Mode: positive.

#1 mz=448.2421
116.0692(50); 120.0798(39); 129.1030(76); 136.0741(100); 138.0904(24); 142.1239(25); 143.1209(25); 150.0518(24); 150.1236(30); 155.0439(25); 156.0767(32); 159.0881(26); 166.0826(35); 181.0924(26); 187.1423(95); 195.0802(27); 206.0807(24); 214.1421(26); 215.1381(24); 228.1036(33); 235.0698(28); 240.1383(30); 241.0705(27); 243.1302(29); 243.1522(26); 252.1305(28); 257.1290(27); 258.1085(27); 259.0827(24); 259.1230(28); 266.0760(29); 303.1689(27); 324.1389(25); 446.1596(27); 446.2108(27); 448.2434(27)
Low-mass fragments fit 150.1236 C5H16N3O2+, 120.0798 C8H10N+. Often a marker: 120.0798 (phenylalanine immonium); isomers are possible. Elutes at 3.4 min.

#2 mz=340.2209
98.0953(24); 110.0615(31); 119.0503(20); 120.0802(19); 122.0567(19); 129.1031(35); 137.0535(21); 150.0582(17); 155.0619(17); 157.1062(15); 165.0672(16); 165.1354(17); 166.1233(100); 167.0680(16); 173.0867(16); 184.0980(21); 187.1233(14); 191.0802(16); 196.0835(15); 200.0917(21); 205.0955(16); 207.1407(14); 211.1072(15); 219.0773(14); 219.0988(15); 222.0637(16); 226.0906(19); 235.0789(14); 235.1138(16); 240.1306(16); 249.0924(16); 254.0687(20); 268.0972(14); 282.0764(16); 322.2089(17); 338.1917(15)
Tentative composition C17H30N3O4+. A better scan would help confirm this. Elutes at 3.3 min.

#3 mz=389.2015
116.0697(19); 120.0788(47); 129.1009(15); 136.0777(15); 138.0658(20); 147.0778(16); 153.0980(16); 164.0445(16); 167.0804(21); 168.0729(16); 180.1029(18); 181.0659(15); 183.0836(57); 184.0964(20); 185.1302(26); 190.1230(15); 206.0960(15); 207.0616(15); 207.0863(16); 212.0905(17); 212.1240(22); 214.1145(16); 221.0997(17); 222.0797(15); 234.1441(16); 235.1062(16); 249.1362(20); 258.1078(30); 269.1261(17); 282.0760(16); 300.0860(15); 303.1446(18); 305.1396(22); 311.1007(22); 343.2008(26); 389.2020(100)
Low-mass fragments fit 138.0658 C6H8N3O+, 116.0697 C5H10NO2+. Elutes at 3.0 min.

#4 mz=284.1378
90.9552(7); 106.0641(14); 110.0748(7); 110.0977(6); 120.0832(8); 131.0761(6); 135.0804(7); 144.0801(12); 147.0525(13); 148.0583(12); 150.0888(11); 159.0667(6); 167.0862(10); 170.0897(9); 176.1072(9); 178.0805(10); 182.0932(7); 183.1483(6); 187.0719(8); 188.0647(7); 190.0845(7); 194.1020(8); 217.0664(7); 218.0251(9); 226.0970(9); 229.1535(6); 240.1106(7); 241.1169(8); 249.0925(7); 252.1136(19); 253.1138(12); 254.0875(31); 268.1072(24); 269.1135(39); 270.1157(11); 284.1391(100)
Tentative composition C16H18N3O2+. A better scan would help confirm this. Elutes at 3.0 min.

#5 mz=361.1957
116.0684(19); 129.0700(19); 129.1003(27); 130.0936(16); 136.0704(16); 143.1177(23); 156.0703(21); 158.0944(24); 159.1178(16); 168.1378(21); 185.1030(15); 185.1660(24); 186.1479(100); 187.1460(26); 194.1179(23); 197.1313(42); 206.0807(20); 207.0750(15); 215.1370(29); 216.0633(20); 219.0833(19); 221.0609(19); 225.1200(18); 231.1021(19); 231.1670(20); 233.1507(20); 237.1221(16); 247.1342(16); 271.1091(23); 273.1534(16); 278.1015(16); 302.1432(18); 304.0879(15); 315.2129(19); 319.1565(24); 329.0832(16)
Losses from the precursor: C6H10O4 to 215.1370. Low-mass fragments fit 168.1378 C10H18NO+, 143.1177 C7H15N2O+, 129.0700 C10H9+. Elutes at 0.7 min.

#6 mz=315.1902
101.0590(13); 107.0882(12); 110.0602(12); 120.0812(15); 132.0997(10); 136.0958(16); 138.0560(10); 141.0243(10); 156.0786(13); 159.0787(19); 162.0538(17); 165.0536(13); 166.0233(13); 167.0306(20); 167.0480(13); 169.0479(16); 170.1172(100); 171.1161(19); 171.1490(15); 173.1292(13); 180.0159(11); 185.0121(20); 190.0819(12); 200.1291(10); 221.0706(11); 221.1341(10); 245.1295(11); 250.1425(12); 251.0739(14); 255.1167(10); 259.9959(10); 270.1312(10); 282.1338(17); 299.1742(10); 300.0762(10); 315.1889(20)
Losses from the precursor: C2H7N to 270.1312. Low-mass fragments fit 171.1490 C9H19N2O+, 170.1172 C9H16NO2+, 136.0958 C5H14NO3+, 110.0602 C6H8NO+. Elutes at 1.0 min.

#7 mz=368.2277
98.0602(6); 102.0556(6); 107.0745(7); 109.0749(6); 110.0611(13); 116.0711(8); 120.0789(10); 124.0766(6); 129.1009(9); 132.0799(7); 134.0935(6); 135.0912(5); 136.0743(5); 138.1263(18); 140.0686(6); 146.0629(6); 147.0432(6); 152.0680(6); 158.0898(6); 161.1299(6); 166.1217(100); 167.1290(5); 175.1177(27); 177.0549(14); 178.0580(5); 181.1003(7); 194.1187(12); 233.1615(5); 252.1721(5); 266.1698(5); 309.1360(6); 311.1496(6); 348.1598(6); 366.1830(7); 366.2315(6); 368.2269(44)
Ranked ion formulas (unconfirmed): C16H34NO8+ (36% of fragment height). Low-mass fragments fit 135.0912 C8H11N2+, 132.0799 C9H10N+, 98.0602 C5H8NO+. Elutes at 3.5 min.

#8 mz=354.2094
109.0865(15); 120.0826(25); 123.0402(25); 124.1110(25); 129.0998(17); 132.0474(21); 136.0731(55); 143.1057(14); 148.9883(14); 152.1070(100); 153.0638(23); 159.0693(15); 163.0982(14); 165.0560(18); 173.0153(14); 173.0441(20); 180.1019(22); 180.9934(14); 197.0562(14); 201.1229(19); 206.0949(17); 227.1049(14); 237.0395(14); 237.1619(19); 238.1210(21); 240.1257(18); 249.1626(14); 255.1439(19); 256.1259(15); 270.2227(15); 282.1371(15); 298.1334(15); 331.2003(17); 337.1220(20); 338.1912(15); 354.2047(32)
Low-mass fragments fit 152.1070 C9H14NO+, 124.1110 C8H14N+. Elutes at 2.5 min.

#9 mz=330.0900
108.0432(28) = C6H6NO+; 109.0525(9); 120.0799(8) = C8H10N+; 129.1069(6); 130.0679(5); 133.0373(5); 134.0562(11) = C3H8N3O3+; 136.0469(8); 136.9923(6); 140.0165(5) = C6H6NOS+; 140.1409(7); 142.0802(5); 148.0625(8); 149.0714(20) = C8H9N2O+; 152.0172(30); 163.0487(9); 164.0573(20) = C8H8N2O2+•; 165.0099(10); 172.1343(8); 173.1270(13); 179.0274(55) = C8H7N2OS+; 180.0333(41); 181.0424(100) = C8H9N2OS+; 182.0463(8); 183.0379(11); 186.1475(8); 243.0572(16) = C13H11N2OS+; 243.0919(6); 256.0272(5); 256.1093(7); 271.0518(6) = C14H11N2O2S+; 274.0698(6); 312.0775(20); 313.1017(5); 328.2035(5); 330.0884(77) = C16H16N3O3S+ precursor
C16H16N3O3S+; most likely C16H15N3O3S as [M+H]+. No structure assigned. A better scan would help confirm this. Elutes at 3.6 min.

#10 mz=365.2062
101.0611(13); 110.0703(14); 112.0850(9); 117.0706(11); 120.0806(71) = C8H10N+; 121.0828(10); 129.1038(16); 136.0766(11); 142.1111(8); 165.0527(10); 166.0825(8); 167.0841(10) = C13H11+; 174.1290(13); 176.0684(10); 181.0457(13); 182.0816(24) = C9H12NO3+; 187.0726(8); 193.7663(8); 197.1021(11); 201.1398(9); 202.1223(100) = C13H16NO+; 203.1251(12); 220.1326(88) = C13H18NO2+; 221.1358(12); 231.1131(10) = C13H15N2O2+; 238.1179(8); 239.1465(10); 244.1118(9); 265.7712(8); 305.1518(9); 305.1807(9); 306.1386(11); 322.1212(9); 329.1298(10); 340.1140(9); 363.1570(20)
C19H29N2O5+; most likely C19H28N2O5 as [M+H]+. No structure assigned. Elutes at 2.9 min.
Candidates, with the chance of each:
  0.05 CC(C)C(NC(=O)OC(C)(C)C)C(=O)NC(Cc1ccccc1)C(=O)O as [M+H]+
  0.03 CC(C)C1OC(=O)C(C(C)C)OC(=O)C(Cc2ccccc2)NC1=O as [M+NH4]+ (in silico)
  0.03 CCCC(NC(=O)OC(C)(C)C)C(=O)NC(Cc1ccccc1)C(=O)O as [M+H]+
  0.89 none of these

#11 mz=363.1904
110.0678(8); 112.0761(9) = C6H10NO+; 116.0718(5); 119.0463(5); 120.0788(10); 129.1021(8) = C6H13N2O+; 130.0667(5); 130.0827(6); 136.0752(35) = C8H10NO+; 147.0476(7); 148.1097(10); 167.0801(8) = C8H11N2O2+; 168.0511(7); 170.1168(100) = C9H16NO2+; 171.1220(18); 173.1272(8) = C8H17N2O2+; 176.1112(5); 179.0678(6); 180.1010(5) = C10H14NO2+; 187.1093(6); 197.0710(6) = C12H9N2O+; 198.0632(6); 207.1117(12) = C11H15N2O2+; 219.1436(5); 220.1280(6); 231.0611(5); 242.0969(5); 242.1203(5); 244.0935(6); 248.1346(6); 259.1001(5); 265.1483(5); 274.1140(5); 330.1910(6); 345.1810(5) = C19H25N2O4+; 363.1893(16) = C19H27N2O5+ precursor
Tentative composition C19H27N2O5+. Elutes at 3.1 min.

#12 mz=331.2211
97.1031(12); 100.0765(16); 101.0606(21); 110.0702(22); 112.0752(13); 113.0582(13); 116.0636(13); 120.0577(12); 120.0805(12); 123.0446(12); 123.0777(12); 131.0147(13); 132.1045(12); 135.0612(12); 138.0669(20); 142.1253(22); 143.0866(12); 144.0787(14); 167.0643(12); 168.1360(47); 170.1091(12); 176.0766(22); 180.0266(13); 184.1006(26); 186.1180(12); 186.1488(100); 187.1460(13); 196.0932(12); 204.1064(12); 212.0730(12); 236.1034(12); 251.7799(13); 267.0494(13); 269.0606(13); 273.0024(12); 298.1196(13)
Low-mass fragments fit 120.0805 C8H10N+, 112.0752 C6H10NO+, 110.0702 C5H8N3+. Often a marker: 110.0702 (histidine immonium); isomers are possible. Elutes at 2.0 min.

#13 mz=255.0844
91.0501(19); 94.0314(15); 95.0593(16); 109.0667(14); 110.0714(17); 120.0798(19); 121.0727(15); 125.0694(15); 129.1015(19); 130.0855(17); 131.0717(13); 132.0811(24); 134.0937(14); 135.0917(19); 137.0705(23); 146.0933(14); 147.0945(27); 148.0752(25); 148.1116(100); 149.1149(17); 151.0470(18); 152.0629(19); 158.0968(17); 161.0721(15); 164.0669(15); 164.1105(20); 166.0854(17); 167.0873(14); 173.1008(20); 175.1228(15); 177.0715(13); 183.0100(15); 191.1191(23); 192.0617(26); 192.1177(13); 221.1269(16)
Low-mass fragments fit 137.0705 C7H9N2O+, 135.0917 C8H11N2+, 120.0798 C8H10N+. Often a marker: 120.0798 (phenylalanine immonium); isomers are possible. Elutes at 0.8 min.

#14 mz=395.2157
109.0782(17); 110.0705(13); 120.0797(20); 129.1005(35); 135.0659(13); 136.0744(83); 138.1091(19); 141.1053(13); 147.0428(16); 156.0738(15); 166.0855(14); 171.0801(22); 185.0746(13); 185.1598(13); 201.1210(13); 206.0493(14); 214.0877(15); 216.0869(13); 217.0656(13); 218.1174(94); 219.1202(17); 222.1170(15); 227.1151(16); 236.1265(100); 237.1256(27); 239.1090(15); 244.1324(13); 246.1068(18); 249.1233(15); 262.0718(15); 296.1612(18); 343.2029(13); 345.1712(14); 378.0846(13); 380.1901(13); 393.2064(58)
Ranked ion formulas (unconfirmed): C19H28N6NaO2+ (70% of fragment height). Low-mass fragments fit 120.0797 C8H10N+, 110.0705 C5H8N3+. Often a marker: 120.0797 (phenylalanine immonium); isomers are possible. Elutes at 3.1 min.

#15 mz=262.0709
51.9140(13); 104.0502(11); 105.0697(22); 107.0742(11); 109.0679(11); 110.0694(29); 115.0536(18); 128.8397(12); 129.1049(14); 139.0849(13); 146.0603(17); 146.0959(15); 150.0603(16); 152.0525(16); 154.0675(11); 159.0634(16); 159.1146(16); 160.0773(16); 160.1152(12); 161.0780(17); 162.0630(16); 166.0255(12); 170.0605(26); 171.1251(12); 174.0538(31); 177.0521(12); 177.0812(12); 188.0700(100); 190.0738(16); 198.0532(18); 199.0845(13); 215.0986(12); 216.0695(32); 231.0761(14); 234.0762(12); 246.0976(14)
The ion is C13H12NO5+. Much of the strong signal is not assigned to this ion. Elutes at 1.3 min.

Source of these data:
Listed for the study as a whole: Homo sapiens, Rattus norvegicus
Mass spectrometer: maXis
Preparation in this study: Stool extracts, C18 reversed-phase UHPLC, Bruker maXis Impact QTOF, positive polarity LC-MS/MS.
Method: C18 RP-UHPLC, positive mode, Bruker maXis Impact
Material: stool
Study: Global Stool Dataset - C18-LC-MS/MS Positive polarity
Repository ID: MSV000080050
